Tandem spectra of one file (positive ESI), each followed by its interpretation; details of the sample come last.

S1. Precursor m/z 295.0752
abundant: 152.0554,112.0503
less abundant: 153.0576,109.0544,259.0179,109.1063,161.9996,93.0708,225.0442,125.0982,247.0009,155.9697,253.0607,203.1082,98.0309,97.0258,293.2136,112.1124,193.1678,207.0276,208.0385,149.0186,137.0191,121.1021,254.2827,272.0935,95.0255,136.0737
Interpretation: Fragments with one fitting formula: 93.0708 C7H9+. Observed at 1.2 min.

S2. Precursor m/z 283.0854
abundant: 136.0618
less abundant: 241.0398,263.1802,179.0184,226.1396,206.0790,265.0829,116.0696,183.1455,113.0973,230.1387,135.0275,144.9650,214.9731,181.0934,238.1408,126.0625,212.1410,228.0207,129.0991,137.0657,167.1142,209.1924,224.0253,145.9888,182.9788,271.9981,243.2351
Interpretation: Fragments with one fitting formula: 116.0696 C5H10NO2+. Observed at 2.4 min.

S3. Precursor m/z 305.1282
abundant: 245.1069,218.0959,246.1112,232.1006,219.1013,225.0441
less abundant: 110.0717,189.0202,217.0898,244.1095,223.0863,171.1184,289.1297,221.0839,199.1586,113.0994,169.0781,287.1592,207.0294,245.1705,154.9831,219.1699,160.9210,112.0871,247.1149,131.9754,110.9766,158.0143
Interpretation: Ion C19H17N2O2+, likely [M+H]+ of C19H16N2O2; structure open. Observed at 5.2 min.

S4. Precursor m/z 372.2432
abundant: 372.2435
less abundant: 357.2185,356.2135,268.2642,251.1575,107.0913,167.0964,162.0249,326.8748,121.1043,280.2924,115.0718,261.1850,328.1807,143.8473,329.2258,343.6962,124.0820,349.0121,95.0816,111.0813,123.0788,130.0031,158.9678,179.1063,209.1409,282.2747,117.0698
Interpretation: Best ion formula, uncertain: C25H30N3+. Observed at 5.7 min.

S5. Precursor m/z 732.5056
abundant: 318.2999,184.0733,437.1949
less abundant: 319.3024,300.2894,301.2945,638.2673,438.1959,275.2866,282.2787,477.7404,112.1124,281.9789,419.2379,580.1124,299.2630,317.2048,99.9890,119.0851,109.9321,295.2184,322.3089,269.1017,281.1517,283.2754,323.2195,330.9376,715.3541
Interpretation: Fragments with one fitting formula: 119.0851 C9H11+, 112.1124 C7H14N+. Observed at 5.8 min.

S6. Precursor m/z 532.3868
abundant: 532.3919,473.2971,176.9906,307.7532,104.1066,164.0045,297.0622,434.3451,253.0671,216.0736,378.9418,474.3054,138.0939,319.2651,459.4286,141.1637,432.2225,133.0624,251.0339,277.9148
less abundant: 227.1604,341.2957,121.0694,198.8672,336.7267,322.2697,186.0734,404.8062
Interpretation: Fragments with one fitting formula: 141.1637 C10H21+, 104.1066 C5H14NO+. Observed at 7.2 min.

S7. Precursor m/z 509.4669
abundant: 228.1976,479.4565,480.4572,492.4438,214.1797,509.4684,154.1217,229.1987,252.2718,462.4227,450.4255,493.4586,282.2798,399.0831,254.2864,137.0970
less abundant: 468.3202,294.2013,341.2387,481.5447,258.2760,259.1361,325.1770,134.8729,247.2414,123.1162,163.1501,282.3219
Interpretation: Losses from the precursor: CH2O to 479.4565. Fragments with one fitting formula: 123.1162 C9H15+. Observed at 8.1 min.

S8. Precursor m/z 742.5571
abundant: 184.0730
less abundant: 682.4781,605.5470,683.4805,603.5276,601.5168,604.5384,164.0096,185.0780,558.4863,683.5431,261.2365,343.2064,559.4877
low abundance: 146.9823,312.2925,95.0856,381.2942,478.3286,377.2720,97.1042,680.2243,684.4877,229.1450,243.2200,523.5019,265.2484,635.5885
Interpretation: A weak lead: SM 36:4;O3, C41H77N2O7P, [M+H]+. The selected precursor is its M+1 isotope peak. Confidence 0.63. Observed at 8.5 min.

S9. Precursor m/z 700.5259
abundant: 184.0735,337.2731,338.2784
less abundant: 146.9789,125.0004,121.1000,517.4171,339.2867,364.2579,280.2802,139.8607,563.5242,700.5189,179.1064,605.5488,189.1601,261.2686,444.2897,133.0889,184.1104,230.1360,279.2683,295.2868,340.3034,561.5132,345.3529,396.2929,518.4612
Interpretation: Best ion formula, uncertain: C39H75NO7P+. Observed at 8.9 min.
Assigned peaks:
- 700.5189 C39H75NO7P+ precursor
- 605.5488 C39H73O4+
- 444.2897 C23H43NO5P+
- 345.3529 C25H45+
- 339.2867 C21H39O3+
- 337.2731 C21H37O3+
- 279.2683 C19H35O+
- 184.1104 C6H19NO3P+
- 184.0735 C5H15NO4P+
- 179.1064 C11H15O2+
- 125.0004 C2H6O4P+
- 121.1000 C9H13+

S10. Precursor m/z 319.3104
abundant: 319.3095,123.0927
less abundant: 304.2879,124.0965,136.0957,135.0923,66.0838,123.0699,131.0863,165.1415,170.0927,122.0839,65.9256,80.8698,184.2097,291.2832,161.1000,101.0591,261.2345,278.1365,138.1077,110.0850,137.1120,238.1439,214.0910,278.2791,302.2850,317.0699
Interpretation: Ion C21H39N2+, likely [M+H]+ of C21H38N2; structure open. Observed at 9.7 min.

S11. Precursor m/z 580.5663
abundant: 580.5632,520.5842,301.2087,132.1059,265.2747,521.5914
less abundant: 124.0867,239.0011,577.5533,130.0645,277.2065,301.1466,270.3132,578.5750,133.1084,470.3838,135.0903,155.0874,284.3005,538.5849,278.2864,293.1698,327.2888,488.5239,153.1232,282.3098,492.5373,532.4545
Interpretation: Best ion formula, uncertain: C37H74NO3+. This ion alone may not settle the call. Some main peaks are unassigned, so the spectrum may be mixed. Observed at 10.5 min.

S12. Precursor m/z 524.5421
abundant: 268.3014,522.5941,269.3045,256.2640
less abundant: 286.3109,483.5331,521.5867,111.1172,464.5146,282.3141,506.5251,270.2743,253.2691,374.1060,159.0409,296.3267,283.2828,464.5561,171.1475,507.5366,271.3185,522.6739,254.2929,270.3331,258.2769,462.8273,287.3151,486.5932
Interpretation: Best ion formula, uncertain: C34H70NO2+. Confidence 0.82. Observed at 12.2 min.
Assigned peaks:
- 286.3109 C18H40NO+
- 282.3141 C19H40N+
- 268.3014 C18H38N+
- 256.2640 C16H34NO+
- 111.1172 C8H15+

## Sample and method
Source given for the study: Pseudomonas aeruginosa group
MS platform: maXis
Study design: Sputum samples from people with cystic fibrosis, healthy controls and a control group were grown in artificial media mimicking the CF lung at different pH values. The design tests how medium pH affects the metabolome of the resulting cultures. Raw sputum samples are also included.
Setting: pH 6
Material: sputum culture in artificial CF medium
Health: cystic fibrosis
Data set: WinCF pH Experiments
Keywords: cystic fibrosis
